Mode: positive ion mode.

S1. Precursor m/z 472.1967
strong (>30%): 144.029 [C5H6NO4+] 139.039 [C7H7O3+] 121.101 [C9H13+] 111.044 [C6H7O2+] 100.040 [C4H6NO2+] 204.102 [C12H14NO2+] 472.197 [C25H30NO8+ precursor] 244.133 [C15H18NO2+]
medium (5-30%): 222.112 [C12H16NO3+] 107.086 [C8H11+] 272.127 [C16H18NO3+] 137.059 [C8H9O2+] 126.019 [C5H4NO3+] 242.117 [C15H16NO2+] 95.086 [C7H11+] 147.117 [C11H15+] 142.050 [C6H8NO3+] 145.101 [C11H13+] 173.096 [C12H13O+] 119.086 [C9H11+] 163.111 [C11H15O+] 109.065 [C7H9O+] 133.101 [C10H13+] 277.106 93.070 [C7H9+] 135.117 [C10H15+] 180.065 [C9H10NO3+] 123.081 [C8H11O+] 157.101 [C12H13+] 105.070 [C8H9+] 161.096 [C11H13O+] 112.040 [C5H6NO2+] 149.096 [C10H13O+] 254.118 [C16H16NO2+] 260.127 [C15H18NO3+] 175.112 [C12H15O+]
-> Ion formula probably C25H30NO8+. (p = 0.57). Retention 383 s.

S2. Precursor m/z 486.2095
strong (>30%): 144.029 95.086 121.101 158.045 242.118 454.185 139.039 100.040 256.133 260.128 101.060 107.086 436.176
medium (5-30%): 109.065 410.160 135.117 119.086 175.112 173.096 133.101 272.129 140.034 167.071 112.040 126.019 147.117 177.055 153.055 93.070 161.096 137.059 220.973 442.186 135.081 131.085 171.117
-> Neutral losses: CH4O to 454.185. Ranked ion formulas (unconfirmed): C19H37NO11P+, score 0.69; C26H32NO8+, score 0.22. If right, neutral C19H36NO11P, [M+H]+. If C19H37NO11P+: peaks explained: 454.185 C18H33NO10P+, 442.186 C17H33NO10P+, 436.176 C18H31NO9P+, 410.160 C16H29NO9P+, 272.129 C16H18NO3+, 260.128 C15H18NO3+, 256.133 C16H18NO2+, 242.118 C15H16NO2+, 177.055 C10H9O3+, 175.112 C12H15O+, 173.096 C12H13O+, 171.117 C13H15+, 167.071 C9H11O3+, 161.096 C11H13O+, 158.045 C6H8NO4+, 153.055 C8H9O3+, 147.117 C11H15+, 144.029 C5H6NO4+, 140.034 C6H6NO3+, 139.039 C7H7O3+, 137.059 C8H9O2+, 135.117 C10H15+, 135.081 C9H11O+, 133.101 C10H13+, 131.085 C10H11+, 126.019 C5H4NO3+, 121.101 C9H13+, 119.086 C9H11+, 112.040 C5H6NO2+, 109.065 C7H9O+, 107.086 C8H11+, 101.060 C5H9O2+, 100.040 C4H6NO2+, 95.086 C7H11+, 93.070 C7H9+. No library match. Retention 384 s.

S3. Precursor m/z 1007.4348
strong (>30%): 171.065 [C8H11O4+] 139.039 [C7H7O3+] 121.101 [C9H13+] 290.139 [C16H20NO4+] 428.169 [C23H26NO7+] 472.197 [C25H30NO8+]
medium (5-30%): 244.133 [C15H18NO2+] 272.129 [C16H18NO3+] 262.144 [C15H20NO3+] 222.112 [C12H16NO3+] 144.029 [C5H6NO4+] 504.223 [C26H34NO9+] 246.111 [C14H16NO3+] 100.040 [C4H6NO2+] 207.065 [C11H11O4+] 204.102 [C12H14NO2+] 486.213 [C26H32NO8+] 101.060 [C5H9O2+] 254.118 [C16H16NO2+] 163.112 [C11H15O+] 147.117 [C11H15+] 526.203 260.127 [C15H18NO3+] 111.044 [C6H7O2+] 142.050 [C6H8NO3+] 149.096 [C10H13O+] 137.132 [C10H17+] 107.086 [C8H11+] 230.116 410.157 126.019 [C5H4NO3+] 109.065 [C7H9O+] 442.187 [C24H28NO7+] 119.086 [C9H11+] 131.085 [C10H11+] 95.086 [C7H11+]
-> Ion formula probably C52H67N2O18+. This ion alone may not settle the call. (p = 0.57). Retention 386 s.

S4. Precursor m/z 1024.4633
strong (>30%): 171.065 [C8H11O4+] 139.039 [C7H7O3+] 504.223 [C26H34NO9+] 290.139 [C16H20NO4+] 121.101 [C9H13+] 472.197 [C25H30NO8+] 428.170 [C23H26NO7+] 272.128 [C16H18NO3+]
medium (5-30%): 244.133 [C15H18NO2+] 262.143 [C15H20NO3+] 144.029 [C5H6NO4+] 486.212 [C26H32NO8+] 222.113 [C12H16NO3+] 246.112 [C14H16NO3+] 207.066 [C11H11O4+] 204.102 [C12H14NO2+] 100.039 [C4H6NO2+] 111.044 [C6H7O2+] 260.128 [C15H18NO3+] 101.060 [C5H9O2+] 254.118 [C16H16NO2+] 442.187 [C24H28NO7+] 147.117 [C11H15+] 454.188 142.050 [C6H8NO3+] 137.132 [C10H17+] 163.111 [C11H15O+] 410.158 [C18H24N3O8+] 242.118 [C15H16NO2+] 149.096 [C10H13O+] 460.194 95.086 [C7H11+] 180.066 [C9H10NO3+] 232.097 [C13H14NO3+]
weak (<5%): 230.117 [C14H16NO2+] 131.085 [C10H11+]
-> Ion formula probably C52H70N3O18+. This ion alone may not settle the call. (p = 0.69). Retention 387 s.

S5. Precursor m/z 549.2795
strong (>30%): 139.039 [C7H7O3+] 171.065 [C8H11O4+] 121.101 [C9H13+] 428.170 290.139 [C16H20NO4+] 472.197 [C25H30NO8+ (C3H11NO lost)] 272.128 [C16H18NO3+]
medium (5-30%): 262.143 [C15H20NO3+] 244.133 [C15H18NO2+] 144.029 [C5H6NO4+] 222.113 [C12H16NO3+] 504.221 [C26H34NO9+ (C2H7N lost)] 100.040 [C4H6NO2+] 101.060 [C5H9O2+] 207.065 [C11H11O4+] 246.111 111.044 [C6H7O2+] 204.102 [C12H14NO2+] 163.112 [C11H15O+] 142.050 [C6H8NO3+] 147.117 [C11H15+] 486.212 [C26H32NO8+ (C2H9NO lost)] 95.086 [C7H11+] 149.096 [C10H13O+] 410.157 242.118 [C15H16NO2+] 260.128 [C15H18NO3+] 135.117 [C10H15+] 254.118 [C16H16NO2+] 131.086 [C10H11+] 107.086 [C8H11+] 454.182 232.096 [C13H14NO3+] 137.132 [C10H17+] 126.019 [C5H4NO3+] 133.101 [C10H13+]
-> [M+H]+ of C28H40N2O9; a weak lead is Antimycin A, CCCCCCC1C(=O)OC(C)C(NC(=O)c2cccc(NC=O)c2O)C(=O)OC(C)C1OC(=O)CC(C)C or something close to it. A better scan would help confirm this. (p = 0.64). Retention 388 s.
Possible structures for C28H40N2O9 [M+H]+ (probability): Antimycin A, CCCCCCC1C(=O)OC(C)C(NC(=O)c2cccc(NC=O)c2O)C(=O)OC(C)C1OC(=O)CC(C)C (0.44); Antimycin A1a, CCCCCCC1C(=O)OC(C)C(NC(=O)c2cccc(NC=O)c2O)C(=O)OC(C)C1OC(=O)C(C)CC (0.11); none of these (0.45)

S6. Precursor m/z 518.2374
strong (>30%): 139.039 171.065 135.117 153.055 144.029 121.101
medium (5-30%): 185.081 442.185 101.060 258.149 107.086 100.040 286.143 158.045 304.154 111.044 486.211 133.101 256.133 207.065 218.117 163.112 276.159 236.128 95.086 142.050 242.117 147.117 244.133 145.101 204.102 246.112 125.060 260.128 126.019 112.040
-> Neutral losses: CH4O to 486.211. Fragments with one fitting formula: 147.117 C11H15+, 145.101 C11H13+, 142.050 C6H8NO3+, 135.117 C10H15+, 133.101 C10H13+, 126.019 C5H4NO3+, 125.060 C7H9O2+, 121.101 C9H13+, 112.040 C5H6NO2+, 111.044 C6H7O2+, 107.086 C8H11+, 101.060 C5H9O2+, 100.040 C4H6NO2+, 95.086 C7H11+. Ranked ion formulas (unconfirmed): C27H36NO9+, score 0.41; C20H41NO12P+, score 0.10. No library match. Retention 389 s.

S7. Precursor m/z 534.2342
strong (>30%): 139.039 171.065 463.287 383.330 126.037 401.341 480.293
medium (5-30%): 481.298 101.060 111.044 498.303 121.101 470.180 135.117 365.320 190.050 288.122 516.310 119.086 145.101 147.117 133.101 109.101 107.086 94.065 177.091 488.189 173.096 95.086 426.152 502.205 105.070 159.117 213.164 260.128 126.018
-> Fragments with one fitting formula: 159.117 C12H15+, 147.117 C11H15+, 145.101 C11H13+, 135.117 C10H15+, 133.101 C10H13+, 126.018 C5H4NO3+, 121.101 C9H13+, 119.086 C9H11+, 109.101 C8H13+, 107.086 C8H11+, 105.070 C8H9+, 101.060 C5H9O2+, 95.086 C7H11+, 94.065 C6H8N+. Formula: undetermined. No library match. Retention 389 s.

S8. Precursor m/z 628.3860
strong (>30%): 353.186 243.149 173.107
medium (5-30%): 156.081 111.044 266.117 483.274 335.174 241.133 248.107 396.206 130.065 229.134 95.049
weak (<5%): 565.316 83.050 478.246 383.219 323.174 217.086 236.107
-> Fragments with one fitting formula: 173.107 C11H13N2+, 156.081 C11H10N+, 130.065 C9H8N+, 95.049 C6H7O+. Formula: undetermined. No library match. Retention 390 s.

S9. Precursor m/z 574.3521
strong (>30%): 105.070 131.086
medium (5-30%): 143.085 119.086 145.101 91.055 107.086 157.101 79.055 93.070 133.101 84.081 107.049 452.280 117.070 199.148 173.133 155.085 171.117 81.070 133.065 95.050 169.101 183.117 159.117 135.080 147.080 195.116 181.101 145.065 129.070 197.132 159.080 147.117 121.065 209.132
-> Fragments with one fitting formula: 173.133 C13H17+, 171.117 C13H15+, 169.101 C13H13+, 159.117 C12H15+, 157.101 C12H13+, 155.085 C12H11+, 147.117 C11H15+, 145.101 C11H13+, 143.085 C11H11+, 133.101 C10H13+, 131.086 C10H11+, 129.070 C10H9+, 121.065 C8H9O+, 119.086 C9H11+, 117.070 C9H9+, 107.086 C8H11+, 107.049 C7H7O+, 105.070 C8H9+, 95.050 C6H7O+, 93.070 C7H9+, 91.055 C7H7+, 84.081 C5H10N+, 81.070 C6H9+, 79.055 C6H7+. Ranked ion formulas (unconfirmed): C36H48NO5+, score 0.42; C29H53NO8P+, score 0.14. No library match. Retention 392 s.

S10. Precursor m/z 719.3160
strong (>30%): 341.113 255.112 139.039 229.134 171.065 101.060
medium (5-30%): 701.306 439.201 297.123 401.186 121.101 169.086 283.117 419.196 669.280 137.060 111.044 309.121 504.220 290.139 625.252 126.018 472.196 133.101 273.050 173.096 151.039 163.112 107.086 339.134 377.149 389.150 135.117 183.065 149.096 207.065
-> Neutral losses: H2O to 701.306. Fragments with one fitting formula: 135.117 C10H15+, 133.101 C10H13+, 126.018 C5H4NO3+, 121.101 C9H13+, 107.086 C8H11+, 101.060 C5H9O2+. Ranked ion formulas (unconfirmed): C39H47N2O11+, score 0.20. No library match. Retention 393 s.

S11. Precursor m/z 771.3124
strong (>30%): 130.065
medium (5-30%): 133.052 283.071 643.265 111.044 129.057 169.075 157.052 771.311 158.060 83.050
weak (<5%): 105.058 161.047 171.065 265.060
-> Fragments with one fitting formula: 130.065 C9H8N+, 83.050 C5H7O+. Formula: undetermined. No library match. Retention 394 s.

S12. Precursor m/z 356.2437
strong (>30%): 142.050 [C6H8NO3+] 160.060 [C6H10NO4+ (C13H24O lost)]
medium (5-30%): 114.055 [C5H8NO2+] 87.045 [C4H7O2+] 96.045 [C5H6NO+] 97.102 [C7H13+] 83.086 [C6H11+] 109.101 [C8H13+] 81.070 [C6H9+] 95.086 [C7H11+] 123.117 [C9H15+]
weak (<5%): 116.107 [C6H14NO+] 315.195 85.102 86.061 98.061 269.165
-> C19H34NO5+; most likely C19H33NO5 as [M+H]+. No structure assigned. (p = 0.83). Retention 395 s.

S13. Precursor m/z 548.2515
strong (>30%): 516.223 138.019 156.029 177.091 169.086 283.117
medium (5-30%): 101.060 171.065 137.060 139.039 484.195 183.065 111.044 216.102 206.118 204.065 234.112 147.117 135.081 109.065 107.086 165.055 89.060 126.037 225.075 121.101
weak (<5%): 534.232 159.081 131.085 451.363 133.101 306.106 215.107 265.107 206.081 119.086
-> Fragments with one fitting formula: 147.117 C11H15+, 121.101 C9H13+, 111.044 C6H7O2+, 109.065 C7H9O+, 107.086 C8H11+, 101.060 C5H9O2+, 89.060 C4H9O2+. Ranked ion formulas (unconfirmed): C28H38NO10+, score 0.16. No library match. Retention 395 s.

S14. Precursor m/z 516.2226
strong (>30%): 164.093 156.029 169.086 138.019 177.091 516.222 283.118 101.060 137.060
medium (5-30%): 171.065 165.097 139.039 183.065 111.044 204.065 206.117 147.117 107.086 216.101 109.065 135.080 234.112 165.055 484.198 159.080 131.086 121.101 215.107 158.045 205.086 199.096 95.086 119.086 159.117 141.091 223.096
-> Fragments with one fitting formula: 159.117 C12H15+, 147.117 C11H15+, 131.086 C10H11+, 121.101 C9H13+, 119.086 C9H11+, 111.044 C6H7O2+, 109.065 C7H9O+, 107.086 C8H11+, 101.060 C5H9O2+, 95.086 C7H11+. Formula: undetermined. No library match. Retention 396 s.

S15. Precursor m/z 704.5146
strong (>30%): 89.060 [C4H9O2+] 133.086 [C6H13O3+]
medium (5-30%): 85.102 [C6H13+] 201.102 177.112 [C8H17O4+] 87.045 [C4H7O2+] 117.091 [C6H13O2+] 159.092 229.217 [C14H29O2+] 273.241 [C16H33O3+]
weak (<5%): 704.510 [C34H74NO13+ precursor] 141.164 [C10H21+] 185.190 687.486
-> [M+NH4]+ of C34H70O13; a weak lead is CCCCCCCCCCOCCOCCOCCOCCOCCOCCOCCOCCOCCOCCOCCOCCO or something close to it. (p = 0.53). Retention 396 s.
Possible structures for C34H70O13 [M+NH4]+ (probability): CCCCCCCCCCOCCOCCOCCOCCOCCOCCOCCOCCOCCOCCOCCOCCO (0.53); none of these (0.47)

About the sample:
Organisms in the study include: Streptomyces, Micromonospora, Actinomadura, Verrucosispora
Instrument: Q Exactive
Study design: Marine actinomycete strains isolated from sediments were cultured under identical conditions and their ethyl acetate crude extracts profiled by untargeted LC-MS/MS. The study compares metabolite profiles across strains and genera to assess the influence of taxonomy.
Material: bacterial culture crude extract
Method: Q Exactive, C18, positive mode
Extract: ethyl acetate
Medium: medium A1
Strain: PTE-025
Time: 7 days
Data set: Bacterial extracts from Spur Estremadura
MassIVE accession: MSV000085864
